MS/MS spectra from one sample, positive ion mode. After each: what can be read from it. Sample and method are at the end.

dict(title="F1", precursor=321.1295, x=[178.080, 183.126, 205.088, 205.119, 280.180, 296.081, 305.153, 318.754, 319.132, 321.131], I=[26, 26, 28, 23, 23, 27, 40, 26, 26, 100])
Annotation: Tentative composition C12H26KO7+. Another ion of the same compound would help confirm this. Some main peaks are unassigned, so the spectrum may be mixed. Observed at 143 s.

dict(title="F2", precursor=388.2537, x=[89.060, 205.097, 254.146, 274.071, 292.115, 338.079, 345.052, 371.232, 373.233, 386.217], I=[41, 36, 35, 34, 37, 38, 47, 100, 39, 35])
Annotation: Tentative composition C16H38NO9+. A better scan would help confirm this. Some main peaks are unassigned, so the spectrum may be mixed. Observed at 136 s.

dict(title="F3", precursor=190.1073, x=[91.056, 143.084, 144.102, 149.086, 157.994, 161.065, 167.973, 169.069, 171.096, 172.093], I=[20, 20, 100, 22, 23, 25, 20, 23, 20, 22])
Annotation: Ion formula C8H16NO4+; adduct and structure open. Some main peaks are unassigned, so the spectrum may be mixed. Observed at 137 s.

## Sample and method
Organism: Homo sapiens
Mass spectrometer: maXis
This injection: extract: ethanol-water (1:1); method: C18 reverse phase, ESI positive, maXis Impact HD; material: skin swab, middle finger; clinical group: healthy
Title: Forensic study, swabs of hands and objects, 80 volunteers.
